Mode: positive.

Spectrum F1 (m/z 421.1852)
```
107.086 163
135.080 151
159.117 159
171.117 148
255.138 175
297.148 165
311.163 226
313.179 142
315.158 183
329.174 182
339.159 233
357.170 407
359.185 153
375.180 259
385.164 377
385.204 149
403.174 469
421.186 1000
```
Low-mass fragments fit 171.117 C13H15+, 159.117 C12H15+, 135.080 C9H11O+, 107.086 C8H11+. Observed at 6.4 min.

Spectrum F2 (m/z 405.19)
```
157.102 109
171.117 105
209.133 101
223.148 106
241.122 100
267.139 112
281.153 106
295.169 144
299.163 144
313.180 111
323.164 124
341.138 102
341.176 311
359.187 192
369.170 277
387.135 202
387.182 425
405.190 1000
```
Low-mass fragments fit 171.117 C13H15+, 157.102 C12H13+. Observed at 6.4 min.

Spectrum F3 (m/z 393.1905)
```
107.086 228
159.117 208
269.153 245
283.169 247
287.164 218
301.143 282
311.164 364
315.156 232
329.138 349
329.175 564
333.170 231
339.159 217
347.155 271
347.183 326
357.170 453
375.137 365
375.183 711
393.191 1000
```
Low-mass fragments fit 159.117 C12H15+, 107.086 C8H11+. Observed at 6.4 min.

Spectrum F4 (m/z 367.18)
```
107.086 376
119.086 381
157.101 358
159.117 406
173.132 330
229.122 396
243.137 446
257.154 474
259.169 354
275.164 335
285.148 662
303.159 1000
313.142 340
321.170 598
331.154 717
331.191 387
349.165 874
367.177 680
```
Likely calcium adduct ion: CaC18H31O5+. Confidence 0.54. Observed at 6.4 min.

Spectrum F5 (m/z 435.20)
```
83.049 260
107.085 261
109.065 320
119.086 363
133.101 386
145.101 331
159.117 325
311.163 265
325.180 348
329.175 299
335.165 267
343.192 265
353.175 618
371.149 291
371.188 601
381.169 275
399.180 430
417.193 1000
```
Low-mass fragments fit 159.117 C12H15+, 145.101 C11H13+, 133.101 C10H13+, 119.086 C9H11+, 109.065 C7H9O+, 107.085 C8H11+, 83.049 C5H7O+. Observed at 6.4 min.

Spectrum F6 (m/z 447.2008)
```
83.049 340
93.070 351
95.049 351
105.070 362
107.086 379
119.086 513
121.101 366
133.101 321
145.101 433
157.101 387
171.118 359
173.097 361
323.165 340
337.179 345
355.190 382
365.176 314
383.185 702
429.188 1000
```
Low-mass fragments fit 171.118 C13H15+, 157.101 C12H13+, 145.101 C11H13+, 133.101 C10H13+, 121.101 C9H13+, 119.086 C9H11+, 107.086 C8H11+, 105.070 C8H9+, 95.049 C6H7O+, 93.070 C7H9+, 83.049 C5H7O+. Observed at 6.5 min.

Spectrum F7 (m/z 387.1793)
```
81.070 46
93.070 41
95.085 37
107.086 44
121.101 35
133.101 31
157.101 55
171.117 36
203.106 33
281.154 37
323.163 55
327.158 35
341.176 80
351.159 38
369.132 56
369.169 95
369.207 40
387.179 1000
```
Low-mass fragments fit 171.117 C13H15+, 157.101 C12H13+, 133.101 C10H13+, 121.101 C9H13+, 107.086 C8H11+, 95.085 C7H11+, 93.070 C7H9+, 81.070 C6H9+. Observed at 6.5 min.

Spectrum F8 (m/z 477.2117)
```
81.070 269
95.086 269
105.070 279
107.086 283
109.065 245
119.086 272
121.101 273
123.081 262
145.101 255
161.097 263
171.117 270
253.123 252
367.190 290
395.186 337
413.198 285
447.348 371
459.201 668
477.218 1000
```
Low-mass fragments fit 171.117 C13H15+, 145.101 C11H13+, 123.081 C8H11O+, 121.101 C9H13+, 119.086 C9H11+, 109.065 C7H9O+, 107.086 C8H11+, 105.070 C8H9+, 95.086 C7H11+, 81.070 C6H9+. Observed at 6.5 min.

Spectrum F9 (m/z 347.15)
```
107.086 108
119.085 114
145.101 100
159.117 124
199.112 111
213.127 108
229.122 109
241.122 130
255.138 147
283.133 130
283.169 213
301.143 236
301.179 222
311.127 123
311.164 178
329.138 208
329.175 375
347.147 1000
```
Low-mass fragments fit 159.117 C12H15+, 145.101 C11H13+, 119.085 C9H11+, 107.086 C8H11+. Observed at 6.5 min.

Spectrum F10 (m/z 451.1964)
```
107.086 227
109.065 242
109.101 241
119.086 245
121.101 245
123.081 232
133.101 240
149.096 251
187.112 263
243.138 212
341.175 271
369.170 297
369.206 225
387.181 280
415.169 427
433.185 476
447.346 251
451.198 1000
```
Low-mass fragments fit 149.096 C10H13O+, 133.101 C10H13+, 123.081 C8H11O+, 121.101 C9H13+, 119.086 C9H11+, 109.101 C8H13+, 109.065 C7H9O+, 107.086 C8H11+. Observed at 6.5 min.

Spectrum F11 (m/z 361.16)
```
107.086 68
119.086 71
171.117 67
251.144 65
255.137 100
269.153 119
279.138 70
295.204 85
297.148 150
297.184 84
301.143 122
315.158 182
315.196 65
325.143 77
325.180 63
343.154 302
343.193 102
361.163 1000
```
Low-mass fragments fit 171.117 C13H15+, 119.086 C9H11+, 107.086 C8H11+. Observed at 6.6 min.

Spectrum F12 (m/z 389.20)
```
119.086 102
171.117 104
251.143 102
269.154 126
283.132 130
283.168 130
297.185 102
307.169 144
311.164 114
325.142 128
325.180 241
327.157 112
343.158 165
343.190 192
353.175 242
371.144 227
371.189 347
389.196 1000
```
Likely metal adduct ion. Confidence 0.61. Observed at 6.6 min.

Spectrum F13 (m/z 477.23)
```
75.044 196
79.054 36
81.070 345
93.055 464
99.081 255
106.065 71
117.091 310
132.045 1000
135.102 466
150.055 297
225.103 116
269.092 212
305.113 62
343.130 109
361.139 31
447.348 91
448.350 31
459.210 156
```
Low-mass fragments fit 135.102 C6H15O3+, 117.091 C6H13O2+, 106.065 C7H8N+, 99.081 C6H11O+, 93.055 C3H9O3+, 81.070 C6H9+, 75.044 C3H7O2+. Observed at 6.6 min.

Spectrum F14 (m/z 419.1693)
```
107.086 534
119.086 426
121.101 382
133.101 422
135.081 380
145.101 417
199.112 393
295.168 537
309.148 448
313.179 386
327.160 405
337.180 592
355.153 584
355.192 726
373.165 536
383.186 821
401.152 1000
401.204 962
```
Low-mass fragments fit 145.101 C11H13+, 135.081 C9H11O+, 133.101 C10H13+, 121.101 C9H13+, 119.086 C9H11+, 107.086 C8H11+. Observed at 6.6 min.

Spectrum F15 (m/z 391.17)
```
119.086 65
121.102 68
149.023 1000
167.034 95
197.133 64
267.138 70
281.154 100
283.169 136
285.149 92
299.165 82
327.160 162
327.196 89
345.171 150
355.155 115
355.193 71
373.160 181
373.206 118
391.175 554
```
Likely calcium adduct ion: CaC16H33NO5S+. Confidence 0.53. Observed at 6.6 min.

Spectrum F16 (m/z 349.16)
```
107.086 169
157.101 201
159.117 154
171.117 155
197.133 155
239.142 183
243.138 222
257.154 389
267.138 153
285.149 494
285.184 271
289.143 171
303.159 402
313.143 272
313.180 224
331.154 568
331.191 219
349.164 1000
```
Likely calcium adduct ion: CaC14H31NO4S+. Confidence 0.56. Observed at 6.7 min.

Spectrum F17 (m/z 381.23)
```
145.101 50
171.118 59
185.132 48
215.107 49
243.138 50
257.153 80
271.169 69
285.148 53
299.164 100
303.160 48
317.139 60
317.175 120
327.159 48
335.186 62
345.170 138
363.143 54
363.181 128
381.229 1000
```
Low-mass fragments fit 171.118 C13H15+, 145.101 C11H13+. Observed at 6.7 min.

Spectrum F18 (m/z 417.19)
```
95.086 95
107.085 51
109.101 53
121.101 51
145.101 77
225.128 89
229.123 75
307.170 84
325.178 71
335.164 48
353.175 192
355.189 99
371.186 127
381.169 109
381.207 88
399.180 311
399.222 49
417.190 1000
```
Low-mass fragments fit 145.101 C11H13+, 121.101 C9H13+, 109.101 C8H13+, 107.085 C8H11+, 95.086 C7H11+. Observed at 6.7 min.

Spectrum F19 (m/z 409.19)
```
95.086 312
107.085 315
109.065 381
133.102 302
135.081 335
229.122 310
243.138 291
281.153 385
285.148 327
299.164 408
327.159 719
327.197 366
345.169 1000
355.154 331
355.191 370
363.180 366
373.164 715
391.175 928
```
Likely calcium adduct ion: CaC17H36NO5Cl+. Confidence 0.52. Observed at 6.7 min.

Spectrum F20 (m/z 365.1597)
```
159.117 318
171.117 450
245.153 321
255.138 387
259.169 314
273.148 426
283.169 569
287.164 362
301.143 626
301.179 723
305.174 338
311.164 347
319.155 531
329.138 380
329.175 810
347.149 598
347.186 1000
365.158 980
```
Low-mass fragments fit 171.117 C13H15+, 159.117 C12H15+. Observed at 6.7 min.

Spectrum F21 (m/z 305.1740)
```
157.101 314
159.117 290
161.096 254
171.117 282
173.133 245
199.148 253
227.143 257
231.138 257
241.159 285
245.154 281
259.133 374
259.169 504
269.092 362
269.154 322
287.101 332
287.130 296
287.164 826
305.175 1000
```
Low-mass fragments fit 173.133 C13H17+, 171.117 C13H15+, 159.117 C12H15+, 157.101 C12H13+. Observed at 6.7 min.

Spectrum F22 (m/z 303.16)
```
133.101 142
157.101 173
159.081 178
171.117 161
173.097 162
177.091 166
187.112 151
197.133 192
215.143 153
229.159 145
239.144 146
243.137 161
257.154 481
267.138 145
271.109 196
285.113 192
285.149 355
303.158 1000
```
Low-mass fragments fit 171.117 C13H15+, 157.101 C12H13+, 133.101 C10H13+. Observed at 6.8 min.

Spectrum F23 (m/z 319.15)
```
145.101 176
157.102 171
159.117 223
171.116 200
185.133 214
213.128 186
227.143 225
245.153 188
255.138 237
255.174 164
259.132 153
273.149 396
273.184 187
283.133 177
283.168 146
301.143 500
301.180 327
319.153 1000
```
Low-mass fragments fit 159.117 C12H15+, 157.102 C12H13+. Observed at 6.8 min.

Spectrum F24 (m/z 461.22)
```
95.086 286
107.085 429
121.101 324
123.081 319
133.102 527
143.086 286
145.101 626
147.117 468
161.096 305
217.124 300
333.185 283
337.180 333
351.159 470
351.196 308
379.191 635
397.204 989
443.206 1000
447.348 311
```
Low-mass fragments fit 147.117 C11H15+, 145.101 C11H13+, 143.086 C11H11+, 133.102 C10H13+, 123.081 C8H11O+, 121.101 C9H13+, 107.085 C8H11+, 95.086 C7H11+. Observed at 6.8 min.

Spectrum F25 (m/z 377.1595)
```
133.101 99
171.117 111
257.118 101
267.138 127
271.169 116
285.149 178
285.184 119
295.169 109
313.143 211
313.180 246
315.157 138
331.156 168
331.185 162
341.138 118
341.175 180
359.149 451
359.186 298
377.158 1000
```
Low-mass fragments fit 171.117 C13H15+, 133.101 C10H13+. Observed at 6.9 min.

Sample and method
Source given for the study: environmental samples
Acquired on: Q Exactive
Extract: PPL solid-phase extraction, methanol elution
Material: seawater dissolved organic matter
Method: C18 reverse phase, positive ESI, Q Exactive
Latitude and longitude as deposited: 34.85 N, 121.52 W
Study: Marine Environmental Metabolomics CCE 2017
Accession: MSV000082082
